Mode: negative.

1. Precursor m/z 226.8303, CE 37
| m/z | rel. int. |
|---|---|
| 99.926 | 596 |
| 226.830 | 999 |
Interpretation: Likely inorganic or metal-containing ion. It comes off at 3560 s.

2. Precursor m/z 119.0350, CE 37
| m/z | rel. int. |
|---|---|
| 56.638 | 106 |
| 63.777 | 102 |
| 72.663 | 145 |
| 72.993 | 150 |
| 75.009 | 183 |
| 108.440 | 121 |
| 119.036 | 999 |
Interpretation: The ion is C4H7O4-. It comes off at 3564 s.

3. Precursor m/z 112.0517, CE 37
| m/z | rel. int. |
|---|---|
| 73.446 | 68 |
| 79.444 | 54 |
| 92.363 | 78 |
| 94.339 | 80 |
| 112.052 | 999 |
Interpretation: Best ion formula, uncertain: C4H6N3O-. A better scan would help confirm this. It comes off at 3564 s.

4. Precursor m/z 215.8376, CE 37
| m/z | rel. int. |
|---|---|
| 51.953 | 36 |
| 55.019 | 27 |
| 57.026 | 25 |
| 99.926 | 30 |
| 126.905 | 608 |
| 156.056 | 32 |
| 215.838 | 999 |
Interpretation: Likely inorganic or metal-containing ion. It comes off at 3565 s.

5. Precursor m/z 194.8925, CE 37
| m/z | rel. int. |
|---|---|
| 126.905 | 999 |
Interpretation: Likely inorganic or metal-containing ion. It comes off at 3566 s.

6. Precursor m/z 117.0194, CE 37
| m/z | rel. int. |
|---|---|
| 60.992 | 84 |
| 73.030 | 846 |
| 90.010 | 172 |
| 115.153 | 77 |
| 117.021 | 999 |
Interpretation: Likely formula C4H6O4 ([M-H]-, ion C4H5O4-). The spectrum may be mixed. It comes off at 3566 s.
Structure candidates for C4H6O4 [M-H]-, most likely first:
  Succinic acid, O=C(O)CCC(=O)O 36%
  2-(2-hydroxyoxiran-2-yl)acetic acid, O=C(O)CC1(O)CO1 8%
  [(E)-1-hydroxyprop-1-enyl] hydrogen carbonate, CC=C(O)OC(=O)O 5%
  CC(O)C(=O)C(=O)O 4%
  not listed 47%

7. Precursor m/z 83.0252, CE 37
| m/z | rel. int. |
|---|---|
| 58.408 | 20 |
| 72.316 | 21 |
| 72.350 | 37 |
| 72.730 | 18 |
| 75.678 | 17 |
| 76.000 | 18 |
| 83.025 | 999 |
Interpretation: Best ion formula, uncertain: C3H3N2O-. A better scan would help confirm this. It comes off at 3567 s.

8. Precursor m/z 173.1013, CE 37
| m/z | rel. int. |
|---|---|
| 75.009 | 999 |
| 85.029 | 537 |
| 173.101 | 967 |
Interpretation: Likely formula C8H15NO3 ([M-H]-, ion C8H14NO3-). What was isolated is the M+1 isotope of that ion. It comes off at 3568 s.

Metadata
Source: Mus musculus
Acquired on: Thermo Q Exactive Plus Orbitrap
Time: 60 min after glutamine
Treatment: 5 mM glutamine resupply after glutamine-free medium
Genotype: GLS2 knockout
Material: primary hepatocytes
Sample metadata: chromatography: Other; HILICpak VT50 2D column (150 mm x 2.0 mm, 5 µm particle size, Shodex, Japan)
Title: GLS2KO vs WT mouse hepatocytes
